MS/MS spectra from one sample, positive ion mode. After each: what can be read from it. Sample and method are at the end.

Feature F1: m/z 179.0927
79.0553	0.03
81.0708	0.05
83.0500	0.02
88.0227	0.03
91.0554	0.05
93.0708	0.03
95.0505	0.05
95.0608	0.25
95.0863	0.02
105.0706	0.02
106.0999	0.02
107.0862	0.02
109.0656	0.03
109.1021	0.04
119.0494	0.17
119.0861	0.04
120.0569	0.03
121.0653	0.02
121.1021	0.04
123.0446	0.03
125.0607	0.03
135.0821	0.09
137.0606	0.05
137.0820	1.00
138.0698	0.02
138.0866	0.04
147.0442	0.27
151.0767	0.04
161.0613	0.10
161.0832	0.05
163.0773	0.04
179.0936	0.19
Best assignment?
Ion formula probably C8H11N4O+. A better scan would help confirm this. (p = 0.78). RT = 25 s.
Peak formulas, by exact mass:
  81.0708 = C6H9+ loss of C2H2N4O
  95.0608 = C5H7N2+ loss of C3H4N2O
  137.0820 = C6H9N4+ loss of C2H2O
  161.0832 = C8H9N4+ loss of H2O
  179.0936 = C8H11N4O+ precursor

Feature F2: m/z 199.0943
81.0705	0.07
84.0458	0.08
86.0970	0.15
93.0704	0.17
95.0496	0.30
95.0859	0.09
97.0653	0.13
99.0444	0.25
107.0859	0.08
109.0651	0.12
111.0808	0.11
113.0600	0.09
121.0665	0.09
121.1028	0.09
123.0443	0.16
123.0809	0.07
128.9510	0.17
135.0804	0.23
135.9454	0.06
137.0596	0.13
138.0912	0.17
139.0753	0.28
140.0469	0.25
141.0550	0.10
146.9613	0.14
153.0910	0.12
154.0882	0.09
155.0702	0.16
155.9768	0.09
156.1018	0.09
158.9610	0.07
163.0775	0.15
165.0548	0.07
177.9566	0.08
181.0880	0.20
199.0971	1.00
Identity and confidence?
Fragments with one fitting formula: 141.0550 C7H9O3+, 123.0443 C7H7O2+. No confident formula. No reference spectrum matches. RT = 38 s

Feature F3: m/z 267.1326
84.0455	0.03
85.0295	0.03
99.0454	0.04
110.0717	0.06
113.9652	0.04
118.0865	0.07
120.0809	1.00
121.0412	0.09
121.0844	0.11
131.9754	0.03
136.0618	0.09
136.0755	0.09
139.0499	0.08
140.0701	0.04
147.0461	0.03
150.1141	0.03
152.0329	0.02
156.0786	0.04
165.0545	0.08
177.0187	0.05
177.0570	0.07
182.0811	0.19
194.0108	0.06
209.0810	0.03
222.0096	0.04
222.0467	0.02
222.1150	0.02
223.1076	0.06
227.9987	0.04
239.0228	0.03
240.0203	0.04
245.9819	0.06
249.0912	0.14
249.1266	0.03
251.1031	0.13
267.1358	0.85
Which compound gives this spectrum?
Fragments with one fitting formula: 139.0499 C6H7N2O2+, 136.0618 C5H6N5+, 120.0809 C8H10N+, 118.0865 C5H12NO2+. No confident formula. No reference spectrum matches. RT = 34 s

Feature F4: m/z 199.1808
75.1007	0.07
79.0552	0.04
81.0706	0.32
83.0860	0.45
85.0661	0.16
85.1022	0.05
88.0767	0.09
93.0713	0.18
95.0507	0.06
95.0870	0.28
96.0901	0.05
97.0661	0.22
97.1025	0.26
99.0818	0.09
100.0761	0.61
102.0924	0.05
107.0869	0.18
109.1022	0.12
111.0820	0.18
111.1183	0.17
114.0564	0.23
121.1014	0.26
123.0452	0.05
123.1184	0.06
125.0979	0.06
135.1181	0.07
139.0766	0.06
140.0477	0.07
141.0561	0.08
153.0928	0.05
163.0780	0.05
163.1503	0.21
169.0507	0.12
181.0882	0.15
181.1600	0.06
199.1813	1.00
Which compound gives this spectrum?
Ion formula probably C11H23N2O+. The call may need more than this one scan. RT = 26 s

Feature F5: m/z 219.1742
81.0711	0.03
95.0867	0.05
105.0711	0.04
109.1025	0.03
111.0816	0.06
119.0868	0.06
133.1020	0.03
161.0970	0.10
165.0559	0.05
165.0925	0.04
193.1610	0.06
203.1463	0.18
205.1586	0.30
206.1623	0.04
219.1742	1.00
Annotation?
Ion formula probably C15H23O+. RT = 26 s

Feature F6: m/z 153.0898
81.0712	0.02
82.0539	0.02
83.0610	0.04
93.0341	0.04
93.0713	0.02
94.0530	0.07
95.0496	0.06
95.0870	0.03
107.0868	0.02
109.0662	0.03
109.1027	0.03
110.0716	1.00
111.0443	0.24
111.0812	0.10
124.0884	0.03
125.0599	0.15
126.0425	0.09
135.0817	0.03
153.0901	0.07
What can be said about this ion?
C9H13O2+; most likely C9H12O2 as [M+H]+. No structure assigned. RT = 29 s

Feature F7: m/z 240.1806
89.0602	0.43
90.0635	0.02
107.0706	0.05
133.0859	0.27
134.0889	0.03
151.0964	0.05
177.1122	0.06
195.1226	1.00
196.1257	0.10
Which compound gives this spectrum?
[M+NH4]+ of C10H22O5, probably 3,6,9,12-Tetraoxatetradecan-1-ol, CCOCCOCCOCCOCCO. Likely class: Organooxygen compounds. (p = 0.73). RT = 33 s.
Peak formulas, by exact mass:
  89.0602 = C4H9O2+
  107.0706 = C4H11O3+
  151.0964 = C6H15O4+ loss of C4H11NO
  177.1122 = C8H17O4+ loss of C2H9NO
  195.1226 = C8H19O5+ loss of C2H7N
Chance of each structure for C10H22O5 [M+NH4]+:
  0.73 3,6,9,12-Tetraoxatetradecan-1-ol, CCOCCOCCOCCOCCO
  0.27 other

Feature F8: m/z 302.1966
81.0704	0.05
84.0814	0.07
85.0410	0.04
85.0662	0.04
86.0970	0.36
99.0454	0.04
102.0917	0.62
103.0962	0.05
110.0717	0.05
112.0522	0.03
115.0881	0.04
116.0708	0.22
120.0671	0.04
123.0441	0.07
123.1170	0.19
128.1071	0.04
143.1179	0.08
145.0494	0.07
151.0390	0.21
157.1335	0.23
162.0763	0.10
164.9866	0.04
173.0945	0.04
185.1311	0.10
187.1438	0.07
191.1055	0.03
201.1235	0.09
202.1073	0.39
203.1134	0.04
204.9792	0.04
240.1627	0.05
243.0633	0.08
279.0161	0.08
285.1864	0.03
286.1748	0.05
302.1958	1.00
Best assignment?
Ion formula probably C15H28NO5+. (p = 0.66). RT = 36 s.
Peak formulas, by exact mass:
  81.0704 = C6H9+
  84.0814 = C5H10N+
  86.0970 = C5H12N+
  102.0917 = C5H12NO+
  116.0708 = C5H10NO2+
  123.0441 = C7H7O2+
  123.1170 = C9H15+
  128.1071 = C7H14NO+
  145.0494 = C6H9O4+
  151.0390 = C8H7O3+
  162.0763 = C6H12NO4+
  202.1073 = C9H16NO4+
  302.1958 = C15H28NO5+ precursor
Chance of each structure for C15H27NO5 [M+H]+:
  0.41 CC1(C)CC(O)CC(C)(C)N1CCOC(=O)CCC(=O)O
  0.08 CC1(C)CC(OC(=O)CCC(=O)O)CC(C)(C)N1CCO
  0.51 other

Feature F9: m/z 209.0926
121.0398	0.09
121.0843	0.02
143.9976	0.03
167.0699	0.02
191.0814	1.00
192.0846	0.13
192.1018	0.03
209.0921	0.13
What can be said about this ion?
Ion formula probably C10H13N2O3+. (p = 0.56). RT = 34 s.
Peak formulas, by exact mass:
  121.0398 = C6H5N2O+ loss of C4H8O2
  191.0814 = C10H11N2O2+ loss of H2O
  209.0921 = C10H13N2O3+ precursor

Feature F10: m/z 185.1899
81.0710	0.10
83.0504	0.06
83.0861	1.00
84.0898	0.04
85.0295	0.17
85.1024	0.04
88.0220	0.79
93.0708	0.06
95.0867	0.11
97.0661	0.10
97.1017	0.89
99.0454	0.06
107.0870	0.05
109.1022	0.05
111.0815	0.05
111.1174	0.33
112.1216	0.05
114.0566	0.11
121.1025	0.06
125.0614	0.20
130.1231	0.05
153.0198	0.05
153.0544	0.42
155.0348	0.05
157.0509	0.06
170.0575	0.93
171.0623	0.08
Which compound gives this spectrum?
C12H25O+; most likely C12H24O as [M+H]+. No structure assigned. Much of the strong signal is not assigned to this ion. RT = 28 s

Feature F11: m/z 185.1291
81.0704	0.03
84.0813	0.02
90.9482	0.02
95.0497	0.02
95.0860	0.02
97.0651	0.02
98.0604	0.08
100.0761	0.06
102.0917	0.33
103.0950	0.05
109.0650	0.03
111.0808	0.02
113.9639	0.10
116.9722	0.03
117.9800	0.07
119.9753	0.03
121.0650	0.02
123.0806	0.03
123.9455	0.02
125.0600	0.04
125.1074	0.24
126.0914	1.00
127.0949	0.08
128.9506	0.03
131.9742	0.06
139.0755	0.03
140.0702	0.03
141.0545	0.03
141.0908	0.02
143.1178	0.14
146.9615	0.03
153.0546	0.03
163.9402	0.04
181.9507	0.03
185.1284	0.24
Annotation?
C9H17N2O2+; most likely C9H16N2O2 as [M+H]+. No structure assigned. (p = 0.80). RT = 39 s.
Peak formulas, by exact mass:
  98.0604 = C5H8NO+ loss of C4H9NO
  100.0761 = C5H10NO+ loss of C4H7NO
  102.0917 = C5H12NO+ loss of C4H5NO
  125.0600 = C7H9O2+ loss of C2H8N2
  125.1074 = C7H13N2+ loss of C2H4O2
  126.0914 = C7H12NO+ loss of C2H5NO
  143.1178 = C7H15N2O+ loss of C2H2O
  185.1284 = C9H17N2O2+ precursor
Chance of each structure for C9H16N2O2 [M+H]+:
  0.47 N-[3-(2-oxopyrrolidin-1-yl)propyl]acetamide, CC(=O)NCCCN1CCCC1=O
  0.53 other

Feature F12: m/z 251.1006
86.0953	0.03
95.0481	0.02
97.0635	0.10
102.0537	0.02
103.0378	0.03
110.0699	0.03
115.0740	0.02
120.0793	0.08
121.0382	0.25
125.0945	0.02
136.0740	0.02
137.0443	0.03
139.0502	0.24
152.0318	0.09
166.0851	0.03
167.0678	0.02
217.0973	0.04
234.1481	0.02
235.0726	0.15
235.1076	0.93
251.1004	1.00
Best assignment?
Ion formula C10H16N2NaO4+; adduct and structure open. This ion alone may not settle the call. RT = 40 s

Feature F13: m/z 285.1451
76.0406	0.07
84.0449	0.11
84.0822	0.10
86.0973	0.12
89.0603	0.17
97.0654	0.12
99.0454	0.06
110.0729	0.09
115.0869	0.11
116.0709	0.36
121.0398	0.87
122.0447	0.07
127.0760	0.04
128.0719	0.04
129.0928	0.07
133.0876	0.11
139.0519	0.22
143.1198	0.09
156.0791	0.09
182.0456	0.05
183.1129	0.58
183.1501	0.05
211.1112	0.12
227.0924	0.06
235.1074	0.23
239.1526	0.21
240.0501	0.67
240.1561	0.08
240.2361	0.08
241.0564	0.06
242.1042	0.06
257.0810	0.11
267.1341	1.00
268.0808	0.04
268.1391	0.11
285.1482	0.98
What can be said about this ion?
Losses from the precursor: H2O to 267.1341. Fragments with one fitting formula: 116.0709 C5H10NO2+, 115.0869 C5H11N2O+, 97.0654 C6H9O+, 89.0603 C4H9O2+, 86.0973 C5H12N+, 84.0449 C4H6NO+. No confident formula. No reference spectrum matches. RT = 40 s

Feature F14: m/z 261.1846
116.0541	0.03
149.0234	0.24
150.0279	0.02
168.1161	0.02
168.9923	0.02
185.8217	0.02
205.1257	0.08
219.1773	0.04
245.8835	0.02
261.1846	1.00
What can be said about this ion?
Ion formula probably C17H25O2+. The call may need more than this one scan. RT = 30 s

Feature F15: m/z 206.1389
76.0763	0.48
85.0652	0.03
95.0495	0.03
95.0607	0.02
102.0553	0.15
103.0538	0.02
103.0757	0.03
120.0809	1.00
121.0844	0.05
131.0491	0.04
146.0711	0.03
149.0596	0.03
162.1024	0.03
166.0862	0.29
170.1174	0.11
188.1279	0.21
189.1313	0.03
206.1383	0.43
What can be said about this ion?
[M+H]+ of C9H19NO4, probably Dexpanthenol, CC(C)(CO)C(O)C(=O)NCCCO. (p = 0.74). RT = 33 s.
Peak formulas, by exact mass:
  76.0763 = C3H10NO+
  102.0553 = C4H8NO2+
  120.0809 = C8H10N+ loss of CH10O4
  170.1174 = C9H16NO2+ loss of 2 H2O
  188.1279 = C9H18NO3+ loss of H2O
  206.1383 = C9H20NO4+ precursor
Chance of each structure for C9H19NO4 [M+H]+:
  0.74 Dexpanthenol, CC(C)(CO)C(O)C(=O)NCCCO
  0.26 other

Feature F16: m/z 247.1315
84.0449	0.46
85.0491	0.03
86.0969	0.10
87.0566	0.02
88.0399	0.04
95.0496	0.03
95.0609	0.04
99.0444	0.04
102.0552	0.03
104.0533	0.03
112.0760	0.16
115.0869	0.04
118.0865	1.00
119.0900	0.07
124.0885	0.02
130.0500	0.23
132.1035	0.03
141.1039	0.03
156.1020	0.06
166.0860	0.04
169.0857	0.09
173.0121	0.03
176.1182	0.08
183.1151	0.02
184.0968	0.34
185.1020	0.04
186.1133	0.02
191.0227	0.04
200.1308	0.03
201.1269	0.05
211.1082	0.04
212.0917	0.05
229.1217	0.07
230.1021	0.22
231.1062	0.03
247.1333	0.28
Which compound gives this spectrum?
Fragments with one fitting formula: 112.0760 C6H10NO+, 86.0969 C5H12N+, 84.0449 C4H6NO+. No confident formula. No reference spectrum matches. RT = 32 s

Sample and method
Organism or sample type: Homo sapiens
Mass spectrometer: Q Exactive
Preparation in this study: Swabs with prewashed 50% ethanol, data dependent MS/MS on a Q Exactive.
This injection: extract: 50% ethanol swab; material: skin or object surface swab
Study: MS Group 4 Person 4.1 through 4.4
Repository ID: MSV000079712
